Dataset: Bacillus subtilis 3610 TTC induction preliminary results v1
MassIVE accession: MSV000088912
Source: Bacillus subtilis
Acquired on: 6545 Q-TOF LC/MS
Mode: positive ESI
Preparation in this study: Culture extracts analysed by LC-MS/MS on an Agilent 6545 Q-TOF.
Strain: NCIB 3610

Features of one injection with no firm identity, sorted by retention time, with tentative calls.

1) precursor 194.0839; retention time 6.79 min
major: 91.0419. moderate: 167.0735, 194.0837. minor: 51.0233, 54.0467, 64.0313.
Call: Ranked ion formulas (unconfirmed): C7H16NO3S+ 0.72. If right, neutral C7H15NO3S, [M+H]+. Under C7H16NO3S+: main product ions: 167.0735 C6H15O3S+, 51.0233 C4H3+. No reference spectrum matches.

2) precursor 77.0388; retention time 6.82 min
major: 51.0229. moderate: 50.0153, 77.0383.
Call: Best ion formula, uncertain: C6H5+. This scan alone may not settle the call.
Fragment ions: 77.0383 = C6H5+ precursor | 51.0229 = C4H3+ (loss of C2H2)

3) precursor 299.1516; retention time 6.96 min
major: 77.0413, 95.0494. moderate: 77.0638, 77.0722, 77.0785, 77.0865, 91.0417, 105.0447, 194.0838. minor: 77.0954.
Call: Formula: undetermined. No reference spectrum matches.

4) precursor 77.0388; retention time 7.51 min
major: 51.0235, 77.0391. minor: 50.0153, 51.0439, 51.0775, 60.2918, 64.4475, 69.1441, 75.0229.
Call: Best ion formula, uncertain: C6H5+. Possibly formed in the source.
Fragment ions: 77.0391 = C6H5+ precursor | 51.0235 = C4H3+ (loss of C2H2)

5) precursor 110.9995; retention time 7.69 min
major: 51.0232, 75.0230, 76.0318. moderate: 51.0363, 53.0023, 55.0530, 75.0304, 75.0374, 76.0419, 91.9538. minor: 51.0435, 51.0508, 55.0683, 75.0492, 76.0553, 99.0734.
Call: Likely formula C6H3Cl ([M+H]+, ion C6H4Cl+).
Fragment ions: 51.0232 = C4H3+ (loss of C2HCl)

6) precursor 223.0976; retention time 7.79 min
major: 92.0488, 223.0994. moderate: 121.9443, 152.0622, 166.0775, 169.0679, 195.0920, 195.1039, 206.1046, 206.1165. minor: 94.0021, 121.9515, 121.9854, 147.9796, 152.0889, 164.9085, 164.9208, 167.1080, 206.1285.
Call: Ranked ion formulas (unconfirmed): C13H11N4+ 0.56. If right, neutral C13H10N4, [M+H]+. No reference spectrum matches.

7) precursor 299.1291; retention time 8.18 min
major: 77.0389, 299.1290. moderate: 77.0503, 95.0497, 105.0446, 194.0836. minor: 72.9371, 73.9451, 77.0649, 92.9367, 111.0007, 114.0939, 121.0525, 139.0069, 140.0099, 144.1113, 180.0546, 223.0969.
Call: Composition C19H15N4+; not identified further. This scan alone may not settle the call.
Fragment ions: 299.1290 = C19H15N4+ precursor | 223.0969 = C13H11N4+ (loss of C6H4) | 194.0836 = C13H10N2+• | 180.0546 = C11H6N3+ | 105.0446 = C6H5N2+ | 77.0389 = C6H5+

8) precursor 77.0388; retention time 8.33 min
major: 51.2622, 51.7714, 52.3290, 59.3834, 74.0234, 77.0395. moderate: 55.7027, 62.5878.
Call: Composition C6H5+; not identified further. Possibly formed in the source. Much of the strong signal is not assigned to this ion.

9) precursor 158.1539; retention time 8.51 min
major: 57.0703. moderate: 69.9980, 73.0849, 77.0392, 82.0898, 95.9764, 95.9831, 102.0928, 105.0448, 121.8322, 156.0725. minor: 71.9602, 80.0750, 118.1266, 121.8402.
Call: Composition C9H20NO+; not identified further.

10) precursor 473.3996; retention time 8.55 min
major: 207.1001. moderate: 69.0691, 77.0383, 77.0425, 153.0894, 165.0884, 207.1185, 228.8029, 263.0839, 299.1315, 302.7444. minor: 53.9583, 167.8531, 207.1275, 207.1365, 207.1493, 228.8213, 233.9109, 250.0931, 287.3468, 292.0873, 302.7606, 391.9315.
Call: Tentatively alpha-TOCHOPHERYL ACETATE, CC(=O)Oc1c(C)c(C)c2c(c1C)CCC(C)(CCCC(C)CCCC(C)CCCC(C)C)O2 or a related isomer (C31H52O3, [M+H]+). Likely class: Prenol lipids.
Fragment ions: 207.1365 = C13H19O2+ | 207.1001 = C12H15O3+ | 77.0383 = C6H5+ | 69.0691 = C5H9+
Candidates for C31H52O3 [M+H]+, with the chance of each: alpha-TOCHOPHERYL ACETATE, CC(=O)Oc1c(C)c(C)c2c(c1C)CCC(C)(CCCC(C)CCCC(C)CCCC(C)C)O2: 0.62 | CC(=O)Oc1c(C)c(C)c(O)c(CC=C(C)CCCC(C)CCCC(C)CCCC(C)C)c1C (in silico): 0.04 | something else: 0.34

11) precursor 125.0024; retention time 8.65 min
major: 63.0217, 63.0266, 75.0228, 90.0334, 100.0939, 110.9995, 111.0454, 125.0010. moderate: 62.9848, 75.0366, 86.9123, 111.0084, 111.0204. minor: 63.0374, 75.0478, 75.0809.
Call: Formula: undetermined. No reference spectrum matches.

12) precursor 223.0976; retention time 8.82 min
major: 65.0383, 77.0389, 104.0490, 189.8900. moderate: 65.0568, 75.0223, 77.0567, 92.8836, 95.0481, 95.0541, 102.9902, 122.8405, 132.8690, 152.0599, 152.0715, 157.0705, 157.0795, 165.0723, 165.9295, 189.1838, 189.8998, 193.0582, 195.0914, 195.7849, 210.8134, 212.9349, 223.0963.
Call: Likely formula C13H10N4 ([M+H]+, ion C13H11N4+). Much of the strong signal is not assigned to this ion.

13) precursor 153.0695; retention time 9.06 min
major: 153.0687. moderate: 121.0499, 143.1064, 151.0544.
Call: Composition C12H9+; not identified further. This scan alone may not settle the call.

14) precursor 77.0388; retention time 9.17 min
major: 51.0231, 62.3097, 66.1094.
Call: Best ion formula, uncertain: C6H5+. Possibly formed in the source. Much of the strong signal is not assigned to this ion.

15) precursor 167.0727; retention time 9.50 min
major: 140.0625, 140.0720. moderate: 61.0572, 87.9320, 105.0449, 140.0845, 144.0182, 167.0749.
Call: Losses from the precursor: HCN to 140.0625. Formula: undetermined. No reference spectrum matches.
